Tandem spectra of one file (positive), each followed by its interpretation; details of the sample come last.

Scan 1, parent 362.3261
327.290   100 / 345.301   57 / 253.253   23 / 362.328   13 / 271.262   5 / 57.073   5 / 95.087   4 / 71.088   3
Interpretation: Likely the lipid MG 17:0 (C20H40O4, [M+NH4]+). Estimated probability 0.83. Observed at 3.1 min.
Peak formulas, by exact mass: 253.253 C17H33O+ (loss of C3H11NO3); 271.262 C17H35O2+ (loss of C3H9NO2); 327.290 C20H39O3+ (loss of H2O + NH3); 345.301 C20H41O4+ (loss of NH3); 362.328 precursor

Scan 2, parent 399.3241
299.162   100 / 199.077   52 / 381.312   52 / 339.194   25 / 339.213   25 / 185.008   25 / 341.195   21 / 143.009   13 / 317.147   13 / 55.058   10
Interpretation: Ion formula probably C27H43O2+. The call may need more than this one scan. Observed at 3.1 min.

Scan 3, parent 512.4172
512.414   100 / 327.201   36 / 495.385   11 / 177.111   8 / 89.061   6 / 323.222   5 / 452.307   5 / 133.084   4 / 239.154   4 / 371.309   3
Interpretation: Ion formula probably C26H58NO8+. This scan alone may not settle the call. Estimated probability 0.77. Observed at 3.1 min.
Peak formulas, by exact mass: 89.061 C4H9O2+; 177.111 C8H17O4+; 327.201 C14H31O8+ (loss of C12H27N); 512.414 precursor
Chance of each structure for C26H54O8 [M+NH4]+: Dodecylheptaglycol, CCCCCCCCCCCCOCCOCCOCCOCCOCCOCCOCCO (0.11); CCCCCCCCCCC(C)OCCOCCOCCOCCOCCOCCOCCO (in silico) (0.03); other (0.86)

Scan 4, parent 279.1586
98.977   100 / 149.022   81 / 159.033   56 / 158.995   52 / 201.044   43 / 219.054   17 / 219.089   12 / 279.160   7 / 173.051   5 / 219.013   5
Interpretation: Probably not a sample metabolite as such: calcium adduct ion, CaC10H27N2O4+. Estimated probability 0.73. Observed at 3.1 min.

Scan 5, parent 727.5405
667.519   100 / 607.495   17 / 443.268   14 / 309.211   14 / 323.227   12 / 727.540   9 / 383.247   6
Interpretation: Mass differences fit C2H4O2 to 667.519. Ranked ion formulas (unconfirmed): C38H81O8P2+ (score 0.17, explains 100%). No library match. Observed at 3.2 min.

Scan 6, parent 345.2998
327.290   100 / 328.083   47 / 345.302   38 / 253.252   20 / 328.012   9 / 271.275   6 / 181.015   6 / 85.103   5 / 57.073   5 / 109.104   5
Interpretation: C20H41O4+; most likely C20H40O4 as [M+H]+. No structure assigned. This scan alone may not settle the call. Estimated probability 0.87. Observed at 3.3 min.
Peak formulas, by exact mass: 253.252 C17H33O+ (loss of C3H8O3); 327.290 C20H39O3+ (loss of H2O); 345.302 precursor

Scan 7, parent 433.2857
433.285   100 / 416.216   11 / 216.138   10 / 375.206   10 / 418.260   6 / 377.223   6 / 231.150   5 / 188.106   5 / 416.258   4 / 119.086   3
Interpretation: The ion is C28H37N2O2+. Estimated probability 0.97. Observed at 3.3 min.
Peak formulas, by exact mass: 119.086 C9H11+; 188.106 C12H14NO+; 216.138 C14H18NO+; 231.150 C14H19N2O+; 375.206 C24H27N2O2+ (loss of C4H10); 377.223 C24H29N2O2+ (loss of C4H8); 416.258 C28H34NO2+ (loss of NH3); 418.260 C27H34N2O2+•; 433.285 precursor

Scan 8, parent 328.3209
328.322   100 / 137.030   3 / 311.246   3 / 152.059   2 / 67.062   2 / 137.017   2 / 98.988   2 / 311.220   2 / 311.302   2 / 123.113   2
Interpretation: Ion formula probably C20H42NO2+. Observed at 3.3 min.

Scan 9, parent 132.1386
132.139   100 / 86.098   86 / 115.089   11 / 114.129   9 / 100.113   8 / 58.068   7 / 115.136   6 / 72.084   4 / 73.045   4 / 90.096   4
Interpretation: Ion formula probably C7H18NO+. The call may need more than this one scan. Observed at 3.4 min.

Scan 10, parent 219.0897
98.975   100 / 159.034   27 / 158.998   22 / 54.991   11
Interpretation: Likely metal adduct ion. Estimated probability 0.71. Observed at 3.4 min.

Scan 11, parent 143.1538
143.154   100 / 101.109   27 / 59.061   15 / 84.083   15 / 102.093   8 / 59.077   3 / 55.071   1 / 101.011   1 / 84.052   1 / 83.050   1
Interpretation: Ion formula probably C8H19N2+. This scan alone may not settle the call. Observed at 3.5 min.

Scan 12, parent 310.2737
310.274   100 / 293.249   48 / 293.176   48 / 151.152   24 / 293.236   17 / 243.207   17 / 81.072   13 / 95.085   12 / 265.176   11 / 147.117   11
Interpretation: The ion is C19H36NO2+. Observed at 3.5 min.

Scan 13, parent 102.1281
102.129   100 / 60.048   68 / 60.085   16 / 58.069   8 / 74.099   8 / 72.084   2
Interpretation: Ion formula probably C6H16N+. Observed at 3.5 min.

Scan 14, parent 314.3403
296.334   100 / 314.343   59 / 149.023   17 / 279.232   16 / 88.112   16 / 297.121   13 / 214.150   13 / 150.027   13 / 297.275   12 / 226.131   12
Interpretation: Ion formula probably C20H44NO+. This scan alone may not settle the call. Observed at 3.5 min.

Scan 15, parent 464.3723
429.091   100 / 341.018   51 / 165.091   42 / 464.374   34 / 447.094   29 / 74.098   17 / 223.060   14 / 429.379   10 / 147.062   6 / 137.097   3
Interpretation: Likely siloxane background ion. Estimated probability 0.95. Observed at 3.5 min.

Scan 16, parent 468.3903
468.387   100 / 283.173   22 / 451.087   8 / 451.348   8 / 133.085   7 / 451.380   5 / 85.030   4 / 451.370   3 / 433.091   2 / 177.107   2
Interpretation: The ion is C24H54NO7+. This scan alone may not settle the call. Observed at 3.5 min.

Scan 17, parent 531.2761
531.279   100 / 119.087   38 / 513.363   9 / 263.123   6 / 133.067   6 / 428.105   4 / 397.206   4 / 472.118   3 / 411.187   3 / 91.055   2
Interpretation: Low-mass fragments fit 119.087 C9H11+, 91.055 C7H7+. No confident formula. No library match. Observed at 3.5 min.

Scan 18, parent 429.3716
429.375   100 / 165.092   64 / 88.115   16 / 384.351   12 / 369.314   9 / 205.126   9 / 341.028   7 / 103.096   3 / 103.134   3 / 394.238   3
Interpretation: Ion formula probably C29H49O2+. Estimated probability 0.74. Observed at 3.6 min.
Peak formulas, by exact mass: 165.092 C10H13O2+; 369.314 C26H41O+ (loss of C3H8O); 429.375 precursor

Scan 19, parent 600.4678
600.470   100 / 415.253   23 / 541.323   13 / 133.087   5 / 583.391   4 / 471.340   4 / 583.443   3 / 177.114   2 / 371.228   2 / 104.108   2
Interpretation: Tentatively Polidocanol, CCCCCCCCCCCCOCCOCCOCCOCCOCCOCCOCCOCCOCCO or a related isomer (C30H62O10, [M+NH4]+). Observed at 3.6 min.

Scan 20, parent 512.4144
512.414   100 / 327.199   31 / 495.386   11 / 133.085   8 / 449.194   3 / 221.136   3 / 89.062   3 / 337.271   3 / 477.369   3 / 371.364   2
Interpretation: Ion formula probably C26H58NO8+. This scan alone may not settle the call. Observed at 3.6 min.

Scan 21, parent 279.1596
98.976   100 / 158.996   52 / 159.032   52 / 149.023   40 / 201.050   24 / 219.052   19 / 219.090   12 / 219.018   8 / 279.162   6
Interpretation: Ion formula probably C16H23O4+. May be an in-source fragment. Some main peaks are unassigned, so the spectrum may be mixed. Observed at 3.6 min.

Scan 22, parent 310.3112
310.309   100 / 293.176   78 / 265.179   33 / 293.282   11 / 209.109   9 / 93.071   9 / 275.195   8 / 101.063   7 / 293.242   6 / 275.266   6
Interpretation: Low-mass fragments fit 93.071 C7H9+. No confident formula. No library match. Observed at 3.6 min.

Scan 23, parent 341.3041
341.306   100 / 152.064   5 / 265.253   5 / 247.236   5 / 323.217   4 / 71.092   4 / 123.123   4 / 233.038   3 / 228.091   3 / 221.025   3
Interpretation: Ion formula probably C21H41O3+. Observed at 3.7 min.

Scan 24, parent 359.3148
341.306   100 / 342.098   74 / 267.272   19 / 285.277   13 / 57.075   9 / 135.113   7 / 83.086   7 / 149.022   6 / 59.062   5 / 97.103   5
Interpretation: Tentatively the lipid MG 18:0 (C21H42O4, [M+H]+). This scan alone may not settle the call. Estimated probability 0.60. Observed at 3.7 min.
Peak formulas, by exact mass: 83.086 C6H11+; 285.277 C18H37O2+ (loss of C3H6O2); 341.306 C21H41O3+ (loss of H2O)

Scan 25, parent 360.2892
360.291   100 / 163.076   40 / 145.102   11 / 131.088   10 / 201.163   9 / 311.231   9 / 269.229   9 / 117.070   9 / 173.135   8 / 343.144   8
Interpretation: Ranked ion formulas (unconfirmed): C23H38NO2+ (score 0.78, explains 48%). The first would be C23H37NO2 as [M+H]+. If C23H38NO2+: peaks explained: 201.163 C15H21+, 163.076 C10H11O2+, 145.102 C11H13+, 117.070 C9H9+. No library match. Observed at 3.7 min.

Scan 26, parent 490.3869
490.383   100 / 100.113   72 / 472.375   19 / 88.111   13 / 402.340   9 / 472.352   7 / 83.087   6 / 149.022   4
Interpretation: Mass differences fit H2O to 472.375. Low-mass fragments fit 100.113 C6H14N+. No confident formula. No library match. Observed at 3.7 min.

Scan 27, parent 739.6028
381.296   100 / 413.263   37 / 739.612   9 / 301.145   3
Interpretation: Ion formula probably C42H84NaO8+. Estimated probability 0.81. Observed at 3.7 min.
Peak formulas, by exact mass: 381.296 C21H42NaO4+; 739.612 precursor

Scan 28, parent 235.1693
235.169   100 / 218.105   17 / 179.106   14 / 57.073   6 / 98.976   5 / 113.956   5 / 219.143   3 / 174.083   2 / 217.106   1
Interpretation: The ion is C15H23O2+. Observed at 3.7 min.

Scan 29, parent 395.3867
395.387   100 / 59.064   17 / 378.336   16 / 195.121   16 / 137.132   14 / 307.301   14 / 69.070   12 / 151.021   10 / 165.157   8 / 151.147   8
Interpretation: Ion formula probably C26H51O2+. This scan alone may not settle the call. Observed at 3.7 min.

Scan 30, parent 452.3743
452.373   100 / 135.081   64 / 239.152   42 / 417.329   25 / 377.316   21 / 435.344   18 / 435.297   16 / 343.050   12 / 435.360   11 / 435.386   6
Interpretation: Ion formula probably C27H50NO4+. Observed at 3.7 min.

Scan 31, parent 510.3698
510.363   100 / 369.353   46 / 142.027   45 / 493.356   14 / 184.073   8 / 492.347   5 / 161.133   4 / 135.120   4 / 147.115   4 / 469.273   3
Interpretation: Mass differences fit C2H8NO4P to 369.353. Low-mass fragments fit 161.133 C12H17+. No confident formula. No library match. Observed at 3.8 min.

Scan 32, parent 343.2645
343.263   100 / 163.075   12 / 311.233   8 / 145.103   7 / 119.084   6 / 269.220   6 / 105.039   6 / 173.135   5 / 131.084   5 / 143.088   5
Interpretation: No confident formula. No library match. Observed at 3.8 min.

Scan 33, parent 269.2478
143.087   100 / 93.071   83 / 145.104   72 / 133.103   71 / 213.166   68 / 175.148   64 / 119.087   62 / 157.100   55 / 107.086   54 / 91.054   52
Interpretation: Ion formula probably C17H33O2+. Observed at 3.8 min.

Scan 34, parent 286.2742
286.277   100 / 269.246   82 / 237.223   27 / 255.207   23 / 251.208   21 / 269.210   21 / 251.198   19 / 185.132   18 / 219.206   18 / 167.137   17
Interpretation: Ranked ion formulas (unconfirmed): C17H36NO2+ (score 0.64, explains 29%). The first would be C17H35NO2 as [M+H]+. If C17H36NO2+: main product ions: 269.246 C17H33O2+, 237.223 C16H29O+. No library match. Observed at 3.8 min.

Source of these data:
Method: positive mode
Run type: pooled QC
Title: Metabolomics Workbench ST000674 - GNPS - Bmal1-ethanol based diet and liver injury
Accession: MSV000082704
